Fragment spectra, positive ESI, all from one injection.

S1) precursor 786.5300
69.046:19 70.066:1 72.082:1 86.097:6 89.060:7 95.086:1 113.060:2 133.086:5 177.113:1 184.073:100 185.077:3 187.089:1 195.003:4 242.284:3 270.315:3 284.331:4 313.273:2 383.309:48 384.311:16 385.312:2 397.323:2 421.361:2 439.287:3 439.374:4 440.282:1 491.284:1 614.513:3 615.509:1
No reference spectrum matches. Formula: undetermined. Small ions: 89.060 C4H9O2+, 86.097 C5H12N+, 69.046 C3H5N2+. It comes off at 13.0 min.

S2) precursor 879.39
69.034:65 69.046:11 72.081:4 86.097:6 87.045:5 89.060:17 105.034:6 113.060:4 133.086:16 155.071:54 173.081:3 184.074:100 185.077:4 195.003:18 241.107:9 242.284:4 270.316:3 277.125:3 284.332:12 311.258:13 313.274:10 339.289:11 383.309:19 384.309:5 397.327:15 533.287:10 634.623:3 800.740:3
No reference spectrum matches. Formula: undetermined. Small ions: 155.071 C8H11O3+, 133.086 C6H13O3+, 89.060 C4H9O2+, 86.097 C5H12N+, 69.046 C3H5N2+, 69.034 C4H5O+. Often a marker: 133.086 (polyethylene glycol unit), 89.060 (polyethylene glycol unit); isomers are possible. It comes off at 13.3 min.

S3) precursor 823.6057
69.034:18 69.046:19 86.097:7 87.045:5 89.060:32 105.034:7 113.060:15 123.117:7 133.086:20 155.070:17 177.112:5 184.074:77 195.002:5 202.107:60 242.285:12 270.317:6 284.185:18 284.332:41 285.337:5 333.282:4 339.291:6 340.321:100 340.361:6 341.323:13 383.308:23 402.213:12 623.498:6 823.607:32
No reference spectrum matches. Formula: undetermined. Small ions: 133.086 C6H13O3+, 123.117 C9H15+, 113.060 C6H9O2+, 89.060 C4H9O2+, 87.045 C4H7O2+, 86.097 C5H12N+, 69.046 C3H5N2+, 69.034 C4H5O+. Often a marker: 133.086 (polyethylene glycol unit), 89.060 (polyethylene glycol unit); isomers are possible. It comes off at 13.2 min.

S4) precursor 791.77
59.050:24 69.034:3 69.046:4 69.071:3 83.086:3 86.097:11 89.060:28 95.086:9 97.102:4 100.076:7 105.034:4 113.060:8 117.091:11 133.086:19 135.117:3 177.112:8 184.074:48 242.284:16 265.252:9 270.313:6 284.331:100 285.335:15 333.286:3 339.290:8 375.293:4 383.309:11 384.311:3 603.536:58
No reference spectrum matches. Formula: undetermined. Small ions: 133.086 C6H13O3+, 117.091 C6H13O2+, 113.060 C6H9O2+, 100.076 C5H10NO+, 95.086 C7H11+, 89.060 C4H9O2+, 86.097 C5H12N+, 59.050 C3H7O+. Often a marker: 133.086 (polyethylene glycol unit), 89.060 (polyethylene glycol unit); isomers are possible. It comes off at 13.3 min.

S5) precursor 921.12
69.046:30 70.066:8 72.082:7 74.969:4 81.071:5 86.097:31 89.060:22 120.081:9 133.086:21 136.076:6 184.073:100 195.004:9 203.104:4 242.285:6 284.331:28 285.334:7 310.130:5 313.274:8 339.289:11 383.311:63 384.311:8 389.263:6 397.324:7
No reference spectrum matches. Formula: undetermined. Small ions: 136.076 C8H10NO+, 133.086 C6H13O3+, 89.060 C4H9O2+, 86.097 C5H12N+, 70.066 C4H8N+, 69.046 C3H5N2+. Often a marker: 133.086 (polyethylene glycol unit), 89.060 (polyethylene glycol unit); isomers are possible. It comes off at 13.1 min.

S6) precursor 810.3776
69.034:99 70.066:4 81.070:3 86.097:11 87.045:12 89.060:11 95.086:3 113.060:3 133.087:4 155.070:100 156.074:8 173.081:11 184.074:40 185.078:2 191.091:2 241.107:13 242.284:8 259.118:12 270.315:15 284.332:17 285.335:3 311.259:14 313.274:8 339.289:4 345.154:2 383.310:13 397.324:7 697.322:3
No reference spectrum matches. Formula: undetermined. Small ions: 89.060 C4H9O2+, 87.045 C4H7O2+, 86.097 C5H12N+, 69.034 C4H5O+. It comes off at 12.9 min.

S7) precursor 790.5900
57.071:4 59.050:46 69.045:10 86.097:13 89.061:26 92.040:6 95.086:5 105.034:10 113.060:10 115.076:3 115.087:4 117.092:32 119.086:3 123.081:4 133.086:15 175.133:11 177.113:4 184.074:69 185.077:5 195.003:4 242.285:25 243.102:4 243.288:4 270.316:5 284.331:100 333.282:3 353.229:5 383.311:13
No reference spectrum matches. Formula: undetermined. Small ions: 133.086 C6H13O3+, 117.092 C6H13O2+, 113.060 C6H9O2+, 95.086 C7H11+, 89.061 C4H9O2+, 86.097 C5H12N+, 69.045 C3H5N2+. Often a marker: 133.086 (polyethylene glycol unit), 89.061 (polyethylene glycol unit); isomers are possible. It comes off at 13.3 min.

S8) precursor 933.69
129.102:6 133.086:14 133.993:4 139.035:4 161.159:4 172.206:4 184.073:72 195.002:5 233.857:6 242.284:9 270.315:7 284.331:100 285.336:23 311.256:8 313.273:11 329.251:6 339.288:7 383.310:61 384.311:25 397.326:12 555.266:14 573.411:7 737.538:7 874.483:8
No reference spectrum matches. Formula: undetermined. Small ions: 133.086 C6H13O3+. It comes off at 12.8 min.

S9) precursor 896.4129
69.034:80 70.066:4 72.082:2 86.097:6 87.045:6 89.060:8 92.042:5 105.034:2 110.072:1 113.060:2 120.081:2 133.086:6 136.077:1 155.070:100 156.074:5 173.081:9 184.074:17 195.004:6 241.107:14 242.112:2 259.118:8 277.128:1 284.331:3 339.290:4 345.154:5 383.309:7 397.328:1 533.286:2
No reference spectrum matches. Formula: undetermined. Small ions: 133.086 C6H13O3+, 89.060 C4H9O2+, 87.045 C4H7O2+, 86.097 C5H12N+, 69.034 C4H5O+. It comes off at 13.0 min.

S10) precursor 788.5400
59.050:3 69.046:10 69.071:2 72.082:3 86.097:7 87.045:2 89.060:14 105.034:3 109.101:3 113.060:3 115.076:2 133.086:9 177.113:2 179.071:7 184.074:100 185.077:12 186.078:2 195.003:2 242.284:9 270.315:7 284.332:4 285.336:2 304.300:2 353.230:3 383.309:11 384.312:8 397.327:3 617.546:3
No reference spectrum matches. Formula: undetermined. Small ions: 133.086 C6H13O3+, 89.060 C4H9O2+, 86.097 C5H12N+, 69.046 C3H5N2+. It comes off at 13.2 min.

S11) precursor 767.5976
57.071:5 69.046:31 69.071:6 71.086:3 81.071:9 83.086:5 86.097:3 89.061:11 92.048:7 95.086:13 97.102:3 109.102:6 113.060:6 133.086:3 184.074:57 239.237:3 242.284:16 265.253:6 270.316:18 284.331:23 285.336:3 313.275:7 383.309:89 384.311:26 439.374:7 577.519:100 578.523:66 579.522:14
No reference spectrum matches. Formula: undetermined. Small ions: 113.060 C6H9O2+, 109.102 C8H13+, 95.086 C7H11+, 89.061 C4H9O2+, 83.086 C6H11+, 81.071 C6H9+, 69.046 C3H5N2+. It comes off at 12.9 min.

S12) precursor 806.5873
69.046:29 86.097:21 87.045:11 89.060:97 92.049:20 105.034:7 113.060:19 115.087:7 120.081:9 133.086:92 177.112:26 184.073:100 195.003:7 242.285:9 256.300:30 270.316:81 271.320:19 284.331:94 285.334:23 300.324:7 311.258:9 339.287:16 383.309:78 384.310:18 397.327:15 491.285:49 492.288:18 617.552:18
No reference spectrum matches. Formula: undetermined. Small ions: 133.086 C6H13O3+, 115.087 C5H11N2O+, 113.060 C6H9O2+, 89.060 C4H9O2+, 87.045 C4H7O2+, 86.097 C5H12N+, 69.046 C3H5N2+. Often a marker: 133.086 (polyethylene glycol unit), 89.060 (polyethylene glycol unit); isomers are possible. It comes off at 13.0 min.

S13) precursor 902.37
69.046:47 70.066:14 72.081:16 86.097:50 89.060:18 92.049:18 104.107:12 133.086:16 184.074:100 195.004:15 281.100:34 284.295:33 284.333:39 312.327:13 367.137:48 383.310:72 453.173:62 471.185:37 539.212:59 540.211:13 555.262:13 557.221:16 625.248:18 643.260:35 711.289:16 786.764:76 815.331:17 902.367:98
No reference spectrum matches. Formula: undetermined. Small ions: 104.107 C5H14NO+, 89.060 C4H9O2+, 86.097 C5H12N+, 72.081 C4H10N+, 70.066 C4H8N+, 69.046 C3H5N2+. Often a marker: 89.060 (polyethylene glycol unit); isomers are possible. It comes off at 13.0 min.

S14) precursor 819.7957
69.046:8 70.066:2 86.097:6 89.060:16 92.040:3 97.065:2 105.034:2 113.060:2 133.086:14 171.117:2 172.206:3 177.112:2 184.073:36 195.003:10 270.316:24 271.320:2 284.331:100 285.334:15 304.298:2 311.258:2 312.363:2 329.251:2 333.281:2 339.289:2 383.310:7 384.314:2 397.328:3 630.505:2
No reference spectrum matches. Formula: undetermined. Small ions: 89.060 C4H9O2+, 86.097 C5H12N+, 69.046 C3H5N2+. Often a marker: 89.060 (polyethylene glycol unit); isomers are possible. It comes off at 13.4 min.

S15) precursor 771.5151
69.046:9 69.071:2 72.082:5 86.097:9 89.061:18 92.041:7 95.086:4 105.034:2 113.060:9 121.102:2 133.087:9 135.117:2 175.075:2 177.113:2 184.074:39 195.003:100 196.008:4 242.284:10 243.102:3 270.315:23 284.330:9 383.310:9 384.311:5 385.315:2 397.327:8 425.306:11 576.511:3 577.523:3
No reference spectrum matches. Formula: undetermined. Small ions: 133.087 C6H13O3+, 113.060 C6H9O2+, 89.061 C4H9O2+, 86.097 C5H12N+, 69.046 C3H5N2+. Often a marker: 89.061 (polyethylene glycol unit); isomers are possible. It comes off at 12.9 min.

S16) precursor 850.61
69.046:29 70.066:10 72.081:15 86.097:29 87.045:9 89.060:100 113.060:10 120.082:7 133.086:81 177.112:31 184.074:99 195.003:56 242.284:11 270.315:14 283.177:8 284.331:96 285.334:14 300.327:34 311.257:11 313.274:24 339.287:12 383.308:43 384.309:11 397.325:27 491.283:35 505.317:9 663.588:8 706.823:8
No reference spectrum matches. Formula: undetermined. Small ions: 89.060 C4H9O2+, 87.045 C4H7O2+, 86.097 C5H12N+, 72.081 C4H10N+, 70.066 C4H8N+, 69.046 C3H5N2+. Often a marker: 89.060 (polyethylene glycol unit); isomers are possible. It comes off at 13.0 min.

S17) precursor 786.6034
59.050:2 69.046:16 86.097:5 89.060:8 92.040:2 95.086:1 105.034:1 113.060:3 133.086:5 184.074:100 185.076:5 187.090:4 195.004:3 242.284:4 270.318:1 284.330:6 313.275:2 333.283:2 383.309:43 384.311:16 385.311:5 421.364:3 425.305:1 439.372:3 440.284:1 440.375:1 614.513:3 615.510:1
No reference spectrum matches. Formula: undetermined. Small ions: 89.060 C4H9O2+, 69.046 C3H5N2+. It comes off at 13.3 min.

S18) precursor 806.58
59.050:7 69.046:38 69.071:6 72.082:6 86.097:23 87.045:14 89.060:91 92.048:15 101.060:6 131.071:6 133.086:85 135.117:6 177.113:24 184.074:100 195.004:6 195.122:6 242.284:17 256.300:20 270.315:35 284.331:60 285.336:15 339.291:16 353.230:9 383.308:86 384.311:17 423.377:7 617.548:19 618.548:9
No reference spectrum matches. Formula: undetermined. Small ions: 135.117 C10H15+, 133.086 C6H13O3+, 131.071 C6H11O3+, 101.060 C5H9O2+, 89.060 C4H9O2+, 87.045 C4H7O2+, 86.097 C5H12N+, 72.082 C4H10N+, 69.071 C5H9+, 69.046 C3H5N2+, 59.050 C3H7O+. Often a marker: 133.086 (polyethylene glycol unit), 89.060 (polyethylene glycol unit); isomers are possible. It comes off at 13.3 min.

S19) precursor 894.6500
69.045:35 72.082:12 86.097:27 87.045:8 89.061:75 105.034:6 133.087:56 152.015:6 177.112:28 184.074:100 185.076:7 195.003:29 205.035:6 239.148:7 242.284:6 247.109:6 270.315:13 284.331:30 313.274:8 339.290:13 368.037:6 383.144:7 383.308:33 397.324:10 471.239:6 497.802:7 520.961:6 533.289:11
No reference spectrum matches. Formula: undetermined. Small ions: 133.087 C6H13O3+, 89.061 C4H9O2+, 87.045 C4H7O2+, 86.097 C5H12N+, 72.082 C4H10N+, 69.045 C3H5N2+. Often a marker: 133.087 (polyethylene glycol unit), 89.061 (polyethylene glycol unit); isomers are possible. It comes off at 13.0 min.

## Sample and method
Organism: Nostoc punctiforme
Acquired on: Q Exactive
Preparation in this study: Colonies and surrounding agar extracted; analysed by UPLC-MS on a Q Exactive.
Genotype: pks2 knockout
Strain: ATCC 29133 (PCC 73102)
Study: Nostoc punctiforme ATCC 29133
Repository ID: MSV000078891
